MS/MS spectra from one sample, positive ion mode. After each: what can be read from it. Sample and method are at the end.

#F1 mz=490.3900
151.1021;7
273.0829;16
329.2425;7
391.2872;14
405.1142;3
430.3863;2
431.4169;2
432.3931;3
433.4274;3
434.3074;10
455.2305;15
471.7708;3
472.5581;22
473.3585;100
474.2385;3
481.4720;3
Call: Best ion formula, uncertain: C30H52NO4+. It comes off at 2066 s.

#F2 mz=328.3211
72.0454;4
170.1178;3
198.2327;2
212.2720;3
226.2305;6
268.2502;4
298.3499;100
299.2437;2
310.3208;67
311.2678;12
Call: Best ion formula, uncertain: C20H42NO2+. It comes off at 2074 s.

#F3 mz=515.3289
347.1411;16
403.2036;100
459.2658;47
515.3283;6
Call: Likely formula C31H47O4P ([M+H]+, ion C31H48O4P+). (p = 0.85). It comes off at 1999 s.
Peak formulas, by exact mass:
  515.3283 C31H48O4P+ precursor
  459.2658 C27H40O4P+ (loss of C4H8)
  403.2036 C23H32O4P+
  347.1411 C19H24O4P+

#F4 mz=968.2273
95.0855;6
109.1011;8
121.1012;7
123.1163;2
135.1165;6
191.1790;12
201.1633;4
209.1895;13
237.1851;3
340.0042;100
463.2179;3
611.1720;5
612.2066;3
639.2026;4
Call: Fragments with one fitting formula: 135.1165 C10H15+, 121.1012 C9H13+, 109.1011 C8H13+, 95.0855 C7H11+. Formula: undetermined. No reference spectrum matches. It comes off at 2036 s.

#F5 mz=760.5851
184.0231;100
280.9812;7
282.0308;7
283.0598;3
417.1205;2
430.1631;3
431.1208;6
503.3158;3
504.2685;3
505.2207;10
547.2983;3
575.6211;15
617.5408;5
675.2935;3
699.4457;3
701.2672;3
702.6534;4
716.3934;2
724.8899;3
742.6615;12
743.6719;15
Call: A weak lead: PC 34:1, C42H82NO8P, [M+H]+. (p = 0.64). It comes off at 2060 s.
Peak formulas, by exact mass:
  184.0231 C7H6NO5+

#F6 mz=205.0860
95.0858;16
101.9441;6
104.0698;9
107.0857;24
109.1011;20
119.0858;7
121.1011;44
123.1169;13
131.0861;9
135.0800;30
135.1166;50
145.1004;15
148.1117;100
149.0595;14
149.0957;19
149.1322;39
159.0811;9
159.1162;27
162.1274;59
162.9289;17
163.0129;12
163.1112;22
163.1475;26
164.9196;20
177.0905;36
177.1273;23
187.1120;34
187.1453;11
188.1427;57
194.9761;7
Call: Best ion formula, uncertain: C12H13O3+. The call may need more than this one scan. It comes off at 2017 s.

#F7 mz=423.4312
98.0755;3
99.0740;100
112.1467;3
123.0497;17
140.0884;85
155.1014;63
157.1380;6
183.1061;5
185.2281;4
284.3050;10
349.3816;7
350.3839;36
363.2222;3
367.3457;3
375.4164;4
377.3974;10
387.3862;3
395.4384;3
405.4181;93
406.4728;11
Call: Best ion formula, uncertain: C27H55N2O+. A better scan would help confirm this. Much of the strong signal is not assigned to this ion. It comes off at 2047 s.

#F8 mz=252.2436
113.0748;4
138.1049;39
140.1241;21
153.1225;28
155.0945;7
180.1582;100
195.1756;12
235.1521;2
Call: The ion is C15H30N3+. A better scan would help confirm this. Much of the strong signal is not assigned to this ion. It comes off at 2055 s.

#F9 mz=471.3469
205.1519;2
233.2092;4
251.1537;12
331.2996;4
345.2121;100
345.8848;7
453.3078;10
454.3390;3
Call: The ion is C30H47O4+. A better scan would help confirm this. Much of the strong signal is not assigned to this ion. It comes off at 1994 s.

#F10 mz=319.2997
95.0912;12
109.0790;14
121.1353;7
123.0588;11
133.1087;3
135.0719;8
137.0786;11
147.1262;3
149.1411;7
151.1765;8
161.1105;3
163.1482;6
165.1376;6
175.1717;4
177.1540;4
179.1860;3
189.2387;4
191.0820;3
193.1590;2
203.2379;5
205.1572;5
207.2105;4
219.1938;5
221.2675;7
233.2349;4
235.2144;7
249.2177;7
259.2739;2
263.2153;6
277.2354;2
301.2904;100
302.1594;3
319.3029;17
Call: Best ion formula, uncertain: C22H39O+. (p = 0.80). It comes off at 2026 s.
Peak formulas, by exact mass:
  319.3029 C22H39O+ precursor
  301.2904 C22H37+ (loss of H2O)
  205.1572 C14H21O+
  163.1482 C12H19+

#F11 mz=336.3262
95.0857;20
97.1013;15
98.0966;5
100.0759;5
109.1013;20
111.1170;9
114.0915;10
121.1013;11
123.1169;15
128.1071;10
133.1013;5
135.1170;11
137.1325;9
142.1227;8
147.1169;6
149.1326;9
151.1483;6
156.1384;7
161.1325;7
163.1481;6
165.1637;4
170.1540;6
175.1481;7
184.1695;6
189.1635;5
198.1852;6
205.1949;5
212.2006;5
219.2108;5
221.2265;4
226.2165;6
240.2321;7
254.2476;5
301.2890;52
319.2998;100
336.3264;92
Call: The ion is C22H42NO+. (p = 0.99). It comes off at 2020 s.
Peak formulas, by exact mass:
  336.3264 C22H42NO+ precursor
  319.2998 C22H39O+ (loss of NH3)
  301.2890 C22H37+ (loss of H2O + NH3)
  254.2476 C16H32NO+ (loss of C6H10)
  240.2321 C15H30NO+ (loss of C7H12)
  226.2165 C14H28NO+
  221.2265 C16H29+
  219.2108 C16H27+
  212.2006 C13H26NO+
  205.1949 C15H25+
  198.1852 C12H24NO+
  184.1695 C11H22NO+
  175.1481 C13H19+
  170.1540 C10H20NO+
  165.1637 C12H21+
  163.1481 C12H19+
  161.1325 C12H17+
  156.1384 C9H18NO+
  151.1483 C11H19+
  149.1326 C11H17+
  147.1169 C11H15+
  142.1227 C8H16NO+
  137.1325 C10H17+
  135.1170 C10H15+
  133.1013 C10H13+
  128.1071 C7H14NO+
  123.1169 C9H15+
  121.1013 C9H13+
  114.0915 C6H12NO+
  111.1170 C8H15+
  109.1013 C8H13+
  100.0759 C5H10NO+
  98.0966 C6H12N+
  97.1013 C7H13+
  95.0857 C7H11+

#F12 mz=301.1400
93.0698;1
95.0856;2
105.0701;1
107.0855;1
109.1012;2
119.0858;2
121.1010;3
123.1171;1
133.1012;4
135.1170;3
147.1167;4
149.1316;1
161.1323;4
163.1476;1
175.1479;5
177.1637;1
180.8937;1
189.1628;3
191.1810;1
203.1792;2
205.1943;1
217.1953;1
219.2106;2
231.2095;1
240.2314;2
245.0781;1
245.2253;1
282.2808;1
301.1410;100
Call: Likely formula C16H22O4 ([M+Na]+, ion C16H22NaO4+). (p = 0.77). It comes off at 2034 s.
Ranked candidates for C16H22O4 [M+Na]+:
  Diisobutyl phthalate, CC(C)COC(=O)c1ccccc1C(=O)OCC(C)C, p=22%
  Dibutyl terephthalate, CCCCOC(=O)c1ccc(C(=O)OCCCC)cc1, p=8%
  something else, p=70%
Peak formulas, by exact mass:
  301.1410 C16H22NaO4+ precursor
  245.0781 C12H14NaO4+ (loss of C4H8)
  177.1637 C13H21+
  175.1479 C13H19+
  163.1476 C12H19+
  161.1323 C12H17+
  149.1316 C11H17+
  147.1167 C11H15+
  135.1170 C10H15+
  133.1012 C10H13+
  123.1171 C9H15+
  121.1010 C9H13+
  119.0858 C9H11+
  109.1012 C8H13+
  107.0855 C8H11+
  105.0701 C8H9+
  95.0856 C7H11+
  93.0698 C7H9+

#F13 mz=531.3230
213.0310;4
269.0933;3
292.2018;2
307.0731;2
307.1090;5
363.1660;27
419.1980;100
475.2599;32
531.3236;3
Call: Best ion formula, uncertain: C31H48O5P+. (p = 0.62). It comes off at 2064 s.
Peak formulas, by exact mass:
  531.3236 C31H48O5P+ precursor
  475.2599 C27H40O5P+ (loss of C4H8)
  419.1980 C23H32O5P+
  307.1090 C16H20O4P+
  213.0310 C9H10O4P+

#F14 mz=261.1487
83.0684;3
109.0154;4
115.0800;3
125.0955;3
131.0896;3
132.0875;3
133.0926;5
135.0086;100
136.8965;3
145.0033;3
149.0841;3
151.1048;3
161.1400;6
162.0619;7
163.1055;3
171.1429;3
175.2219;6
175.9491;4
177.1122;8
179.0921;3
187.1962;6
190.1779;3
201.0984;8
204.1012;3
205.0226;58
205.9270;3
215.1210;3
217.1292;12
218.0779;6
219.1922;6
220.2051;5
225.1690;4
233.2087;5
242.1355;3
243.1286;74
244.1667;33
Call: The ion is C16H21O3+. A better scan would help confirm this. Much of the strong signal is not assigned to this ion. It comes off at 2059 s.

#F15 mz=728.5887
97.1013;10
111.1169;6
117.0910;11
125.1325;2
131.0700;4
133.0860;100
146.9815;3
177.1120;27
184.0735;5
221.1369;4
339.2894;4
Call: [M+NH4]+ of C38H78O11; a weak lead is CCCCCCCCCCCCCCCCCCOCCOCCOCCOCCOCCOCCOCCOCCOCCOCCO or something close to it. Likely class: Organooxygen compounds. (p = 0.51). It comes off at 2048 s.
Ranked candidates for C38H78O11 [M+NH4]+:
  CCCCCCCCCCCCCCCCCCOCCOCCOCCOCCOCCOCCOCCOCCOCCOCCO, p=51%
  something else, p=49%
Peak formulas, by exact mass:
  339.2894 C21H39O3+
  131.0700 C6H11O3+
  117.0910 C6H13O2+
  111.1169 C8H15+
  97.1013 C7H13+

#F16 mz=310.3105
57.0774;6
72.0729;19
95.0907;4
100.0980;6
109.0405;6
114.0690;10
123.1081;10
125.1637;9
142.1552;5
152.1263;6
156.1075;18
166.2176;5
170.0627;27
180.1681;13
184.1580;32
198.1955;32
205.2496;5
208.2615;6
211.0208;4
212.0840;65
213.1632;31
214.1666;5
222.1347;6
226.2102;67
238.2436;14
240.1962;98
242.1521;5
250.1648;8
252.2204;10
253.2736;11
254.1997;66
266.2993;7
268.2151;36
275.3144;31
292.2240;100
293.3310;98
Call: Best ion formula, uncertain: C20H40NO+. A better scan would help confirm this. It comes off at 2056 s.

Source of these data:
Species: Homo sapiens
MS platform: LTQ Orbitrap Velos
Preparation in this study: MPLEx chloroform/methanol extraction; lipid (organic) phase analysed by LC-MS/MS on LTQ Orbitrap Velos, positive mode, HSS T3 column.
Extract: MPLEx chloroform/methanol, organic phase
Method: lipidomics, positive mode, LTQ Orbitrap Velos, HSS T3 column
Material: primary human airway epithelial cells
Treatment: mock infection
Time: 36 h
Data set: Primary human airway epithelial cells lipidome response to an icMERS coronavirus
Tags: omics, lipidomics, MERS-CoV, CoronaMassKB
